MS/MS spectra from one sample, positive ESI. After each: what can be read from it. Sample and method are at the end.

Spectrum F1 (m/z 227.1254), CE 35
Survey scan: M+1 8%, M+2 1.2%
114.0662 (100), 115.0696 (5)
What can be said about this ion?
Ion formula C8H15N6O2+; adduct and structure open. Confidence 0.97. tR 0.8 min.
Assigned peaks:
  114.0662 = C4H8N3O+

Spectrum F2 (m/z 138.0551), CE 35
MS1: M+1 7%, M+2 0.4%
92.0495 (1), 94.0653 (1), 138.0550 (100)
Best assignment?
Ion formula C7H8NO2+; adduct and structure open. Confidence 1.00. tR 0.8 min.
Assigned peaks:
  138.0550 = C7H8NO2+ (precursor)
  94.0653 = C6H8N+
  92.0495 = C6H6N+

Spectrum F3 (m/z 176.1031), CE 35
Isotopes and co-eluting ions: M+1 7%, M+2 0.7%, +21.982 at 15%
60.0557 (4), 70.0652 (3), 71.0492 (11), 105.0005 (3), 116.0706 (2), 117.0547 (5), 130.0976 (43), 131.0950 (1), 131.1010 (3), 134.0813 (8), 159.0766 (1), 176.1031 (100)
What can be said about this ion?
[M+H]+ of C6H13N3O3; best candidate, uncertain: 5-Guanidino-2-hydroxypentanoic acid, N=C(N)NCCCC(O)C(=O)O. Confidence 0.60. tR 0.9 min.
Possible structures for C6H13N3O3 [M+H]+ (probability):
  5-Guanidino-2-hydroxypentanoic acid, N=C(N)NCCCC(O)C(=O)O, p=0.60
  something else, p=0.40
Assigned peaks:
  176.1031 = C6H14N3O3+ (precursor)
  134.0813 = C5H12NO3+
  130.0976 = C5H12N3O+
  117.0547 = C5H9O3+
  71.0492 = C4H7O+
  70.0652 = C4H8N+

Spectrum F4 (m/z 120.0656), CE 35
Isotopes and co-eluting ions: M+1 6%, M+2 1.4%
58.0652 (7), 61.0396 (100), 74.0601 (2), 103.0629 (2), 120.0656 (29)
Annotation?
Ion formula probably C4H10NO3+. Some main peaks are unassigned, so the spectrum may be mixed. tR 0.9 min.

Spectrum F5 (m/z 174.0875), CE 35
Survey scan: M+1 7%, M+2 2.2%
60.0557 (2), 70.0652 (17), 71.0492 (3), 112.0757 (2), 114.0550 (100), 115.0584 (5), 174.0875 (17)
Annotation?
[M+H]+ of C6H11N3O3; best candidate, uncertain: 2-oxoarginine, N=C(N)NCCCC(=O)C(=O)O. Likely class: Carboxylic acids and derivatives. Confidence 0.69. tR 0.9 min.
Possible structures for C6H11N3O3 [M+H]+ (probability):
  2-oxoarginine, N=C(N)NCCCC(=O)C(=O)O, p=0.69
  something else, p=0.31
Assigned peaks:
  174.0875 = C6H12N3O3+ (precursor)
  114.0550 = C5H8NO2+
  70.0652 = C4H8N+

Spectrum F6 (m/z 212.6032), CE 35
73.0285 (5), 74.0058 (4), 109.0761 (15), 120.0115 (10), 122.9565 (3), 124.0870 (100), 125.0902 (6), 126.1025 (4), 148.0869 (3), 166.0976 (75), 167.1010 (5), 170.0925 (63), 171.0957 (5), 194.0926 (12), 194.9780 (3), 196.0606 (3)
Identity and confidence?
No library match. Formula: undetermined. tR 1.0 min.

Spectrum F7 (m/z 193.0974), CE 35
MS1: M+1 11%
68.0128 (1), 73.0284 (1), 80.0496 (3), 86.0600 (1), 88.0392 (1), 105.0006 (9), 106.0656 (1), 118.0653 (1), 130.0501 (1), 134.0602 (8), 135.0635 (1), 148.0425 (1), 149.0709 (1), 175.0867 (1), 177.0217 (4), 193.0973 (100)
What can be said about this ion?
Ion formula C10H13N2O2+; adduct and structure open. Likely class: Pyridines and derivatives. Confidence 0.99. tR 1.0 min.
Assigned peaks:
  193.0973 = C10H13N2O2+ (precursor)
  175.0867 = C10H11N2O+
  149.0709 = C8H9N2O+
  134.0602 = C8H8NO+
  118.0653 = C8H8N+
  106.0656 = C7H8N+
  88.0392 = C3H6NO2+
  86.0600 = C4H8NO+
  80.0496 = C5H6N+
  73.0284 = C3H5O2+
  68.0128 = C3H2NO+

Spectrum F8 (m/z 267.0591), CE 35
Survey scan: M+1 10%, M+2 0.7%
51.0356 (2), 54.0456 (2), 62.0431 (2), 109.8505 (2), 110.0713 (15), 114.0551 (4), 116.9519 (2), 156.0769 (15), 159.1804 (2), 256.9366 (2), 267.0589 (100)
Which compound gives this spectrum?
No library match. Formula: undetermined. Small ions: 114.0551 C5H8NO2+. tR 1.0 min.

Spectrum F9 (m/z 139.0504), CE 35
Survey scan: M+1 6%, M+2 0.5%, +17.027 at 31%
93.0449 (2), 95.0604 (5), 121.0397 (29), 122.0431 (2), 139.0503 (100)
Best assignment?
[M+H]+ of C6H6N2O2, probably Urocanic acid, O=C(O)C=Cc1cnc[nH]1. Likely class: Azoles. Confidence 0.80. tR 1.0 min.
Possible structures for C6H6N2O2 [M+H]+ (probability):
  Urocanic acid, O=C(O)C=Cc1cnc[nH]1, p=0.80
  something else, p=0.20
Assigned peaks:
  139.0503 = C6H7N2O2+ (precursor)
  121.0397 = C6H5N2O+
  95.0604 = C5H7N2+
  93.0449 = C5H5N2+

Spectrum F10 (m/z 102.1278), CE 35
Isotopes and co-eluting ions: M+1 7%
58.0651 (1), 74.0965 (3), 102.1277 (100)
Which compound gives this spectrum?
C6H16N+; most likely C6H15N as [M+H]+. No structure assigned. Likely class: Organonitrogen compounds. Confidence 0.91. tR 1.1 min.
Possible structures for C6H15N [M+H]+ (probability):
  Triethylamine, CCN(CC)CC, p=0.45
  something else, p=0.55
Assigned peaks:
  102.1277 = C6H16N+ (precursor)
  74.0965 = C4H12N+
  58.0651 = C3H8N+

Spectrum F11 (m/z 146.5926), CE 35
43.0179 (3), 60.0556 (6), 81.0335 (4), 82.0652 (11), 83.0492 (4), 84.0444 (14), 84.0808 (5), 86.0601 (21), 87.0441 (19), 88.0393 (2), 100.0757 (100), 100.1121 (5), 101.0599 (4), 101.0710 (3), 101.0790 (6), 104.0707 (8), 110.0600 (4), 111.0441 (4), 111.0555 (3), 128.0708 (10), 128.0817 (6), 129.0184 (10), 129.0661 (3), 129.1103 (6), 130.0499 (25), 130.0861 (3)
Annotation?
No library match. Formula: undetermined. tR 1.1 min.

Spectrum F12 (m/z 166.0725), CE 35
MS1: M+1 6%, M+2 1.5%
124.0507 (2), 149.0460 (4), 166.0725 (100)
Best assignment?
C6H8N5O+; most likely C6H7N5O as [M+H]+. No structure assigned. Confidence 0.98. tR 1.1 min.
Possible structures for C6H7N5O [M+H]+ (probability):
  7-MeG, Cn1cnc2nc(N)nc(O)c21, p=0.36
  9-Methylguanine, Cn1cnc2c(O)nc(N)nc21, p=0.12
  something else, p=0.52
Assigned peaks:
  166.0725 = C6H8N5O+ (precursor)
  149.0460 = C6H5N4O+
  124.0507 = C5H6N3O+

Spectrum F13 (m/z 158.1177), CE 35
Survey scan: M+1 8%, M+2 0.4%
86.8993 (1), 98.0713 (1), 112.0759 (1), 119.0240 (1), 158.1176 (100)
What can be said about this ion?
Ion formula probably C8H16NO2+. tR 1.1 min.

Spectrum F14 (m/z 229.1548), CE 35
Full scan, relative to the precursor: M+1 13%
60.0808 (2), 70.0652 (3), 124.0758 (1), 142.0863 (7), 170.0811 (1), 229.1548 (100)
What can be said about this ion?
[M]+ of C11H21N2O3, probably Tmap, CC(C(=O)N1CCCC1C(=O)[O-])[N+](C)(C)C. Likely class: Carboxylic acids and derivatives. Confidence 0.70. tR 1.1 min.
Possible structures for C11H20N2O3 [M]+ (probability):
  Tmap, CC(C(=O)N1CCCC1C(=O)[O-])[N+](C)(C)C, p=0.70
  something else, p=0.30
Assigned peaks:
  229.1548 = C11H21N2O3+ (precursor)
  170.0811 = C8H12NO3+
  142.0863 = C7H12NO2+
  124.0758 = C7H10NO+
  70.0652 = C4H8N+ pyrrolinium (proline/pyrrolidine immonium)
  60.0808 = C3H10N+ protonated trimethylamine

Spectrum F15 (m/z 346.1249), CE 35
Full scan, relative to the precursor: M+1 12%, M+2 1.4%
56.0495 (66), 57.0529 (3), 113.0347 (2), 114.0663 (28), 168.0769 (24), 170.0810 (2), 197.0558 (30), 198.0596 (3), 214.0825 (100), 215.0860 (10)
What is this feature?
[M+H]+ of C13H19N3O8; best candidate, uncertain: 3-(3-amino-3-carboxypropyl)uridine, NC(CCn1c(=O)ccn(C2OC(CO)C(O)C2O)c1=O)C(=O)O. Confidence 0.65. tR 1.1 min.
Possible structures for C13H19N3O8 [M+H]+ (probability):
  3-(3-amino-3-carboxypropyl)uridine, NC(CCn1c(=O)ccn(C2OC(CO)C(O)C2O)c1=O)C(=O)O, p=0.65
  something else, p=0.35
Assigned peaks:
  214.0825 = C8H12N3O4+
  197.0558 = C8H9N2O4+
  168.0769 = C7H10N3O2+
  114.0663 = C4H8N3O+
  56.0495 = C3H6N+

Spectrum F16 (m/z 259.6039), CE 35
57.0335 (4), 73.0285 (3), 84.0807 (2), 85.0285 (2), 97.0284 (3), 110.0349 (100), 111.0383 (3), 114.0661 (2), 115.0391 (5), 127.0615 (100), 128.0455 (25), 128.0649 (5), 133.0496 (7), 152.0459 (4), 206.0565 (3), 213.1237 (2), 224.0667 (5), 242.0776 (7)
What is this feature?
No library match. Formula: undetermined. tR 1.2 min.

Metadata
Acquired on: Thermo Orbitrap Exploris 480
Preparation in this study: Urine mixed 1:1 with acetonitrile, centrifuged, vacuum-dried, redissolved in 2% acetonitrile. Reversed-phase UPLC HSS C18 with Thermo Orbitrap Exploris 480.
Run details: run type: pooled QC; sample source: Solvent Mixture; chromatography: Reversed phase; ACQUITY UPLC HSS C18 (100 x 2.1mm,1.8um); material: Urine
Study: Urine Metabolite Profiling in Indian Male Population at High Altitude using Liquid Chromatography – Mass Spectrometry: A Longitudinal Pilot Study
